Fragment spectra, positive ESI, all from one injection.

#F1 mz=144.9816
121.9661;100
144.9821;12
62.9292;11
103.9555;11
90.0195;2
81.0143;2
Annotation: Reads as inorganic or metal-containing ion. Confidence 0.80. tR 6.9 min.

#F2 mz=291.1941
249.1847;100 <C16H25O2+ (C2H2O lost)>
291.1955;27 <C18H27O3+ (precursor)>
226.9893;20
208.9786;12
177.0072;10
242.2475;7
227.9439;7
226.8971;6
149.0113;4
113.0705;3
267.8875;3
239.8938;3
250.0054;3
165.0914;2
109.1013;2
122.0808;2
191.0113;2
204.9275;2
195.0713;2
67.0543;2
74.0602;2
128.1615;1
97.0648;1
Annotation: The ion is C18H27O3+. A better scan would help confirm this. Confidence 0.97. tR 6.9 min.

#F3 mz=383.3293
383.3309;100 <C27H43O+ (precursor)>
343.1320;50
109.1013;42 <C8H13+>
81.0698;39 <C6H9+>
95.0855;37 <C7H11+>
365.3209;34 <C27H41+ (H2O lost)>
273.2218;34 <C19H29O+>
149.1332;30 <C11H17+>
135.1169;29 <C10H15+>
215.1792;29 <C16H23+>
161.1327;28 <C12H17+>
119.0856;25 <C9H11+>
121.1012;24 <C9H13+>
175.1485;24 <C13H19+>
255.2105;23 <C19H27+>
147.1169;22 <C11H15+>
133.1008;21 <C10H13+>
203.1792;20 <C15H23+>
163.1482;19 <C12H19+>
123.1168;17 <C9H15+>
159.1169;17 <C12H15+>
83.0856;17 <C6H11+>
229.1942;17 <C17H25+>
257.2267;16 <C19H29+>
107.0856;16 <C8H11+>
189.1638;16 <C14H21+>
201.1637;16 <C15H21+>
187.1477;14 <C14H19+>
Annotation: The ion is C27H43O+. Confidence 1.00. tR 6.9 min.

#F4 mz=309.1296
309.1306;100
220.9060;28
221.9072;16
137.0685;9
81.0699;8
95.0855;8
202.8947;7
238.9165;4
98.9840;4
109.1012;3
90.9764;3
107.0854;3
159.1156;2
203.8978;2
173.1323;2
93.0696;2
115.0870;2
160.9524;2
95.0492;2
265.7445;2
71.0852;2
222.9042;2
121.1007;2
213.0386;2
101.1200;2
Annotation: Tentative composition C14H22NaO6+. This spectrum alone may not be enough to confirm it. tR 7.0 min.

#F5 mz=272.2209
90.0550;100 <C3H8NO2+>
113.0710;19
254.2478;12
95.0857;7 <C7H11+>
57.0703;6 <C4H9+>
232.0140;6
230.2471;3
85.1014;2
71.0856;2
188.0238;2
81.0700;2
155.9753;2
109.1009;2
83.0853;1
128.8691;1
116.1587;1
90.9852;1
207.0199;1
58.0656;1
112.9530;1
Annotation: Tentatively the lipid FA 12:0 amide of alanine (C15H29NO3, [M+H]+). Confidence 0.92. tR 6.9 min.

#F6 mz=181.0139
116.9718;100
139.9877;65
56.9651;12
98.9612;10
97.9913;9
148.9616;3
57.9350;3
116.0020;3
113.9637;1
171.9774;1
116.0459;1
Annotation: Reads as inorganic or metal-containing ion. Confidence 0.80. tR 6.9 min.

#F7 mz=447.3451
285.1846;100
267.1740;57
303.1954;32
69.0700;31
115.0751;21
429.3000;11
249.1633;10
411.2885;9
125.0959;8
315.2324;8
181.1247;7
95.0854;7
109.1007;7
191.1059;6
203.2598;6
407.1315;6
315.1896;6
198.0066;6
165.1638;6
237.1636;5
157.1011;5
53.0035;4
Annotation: Tentative composition C28H47O4+. A better scan would help confirm this. Some main peaks are unassigned, so the spectrum may be mixed. tR 7.0 min.

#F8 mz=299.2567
57.0702;100 <C4H9+>
299.2580;80 <C18H35O3+ (precursor)>
95.0854;76 <C7H11+>
71.0856;72 <C5H11+>
81.0699;64 <C6H9+>
85.1011;57 <C6H13+>
69.0700;56 <C5H9+>
83.0854;47 <C6H11+>
203.0692;46
109.1010;39 <C8H13+>
189.0165;37
97.1010;33 <C7H13+>
57.0338;29 <C3H5O+>
202.0738;28
216.9718;24
234.0403;23
123.1170;23 <C9H15+>
113.0708;22
67.0544;20 <C5H7+>
243.2319;18 <C15H31O2+ (C3H4O lost)>
111.1169;17 <C8H15+>
55.0546;16 <C4H7+>
235.8956;16
217.0497;10
115.0866;10
207.0277;9
235.0218;8
137.1325;8 <C10H17+>
Annotation: Likely the lipid MG 15:0 (C18H36O4, [M+H-H2O]+). Confidence 0.78. tR 7.0 min.

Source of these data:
Source: Pan troglodytes
MS platform: Q Exactive
Preparation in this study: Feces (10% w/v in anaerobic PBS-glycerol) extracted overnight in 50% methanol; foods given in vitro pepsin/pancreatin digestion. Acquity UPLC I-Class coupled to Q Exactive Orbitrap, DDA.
Method: LC-MS/MS, Q Exactive, DDA
Extract: 50% methanol
Material: feces
Project: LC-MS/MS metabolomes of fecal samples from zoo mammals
Keywords: Feces
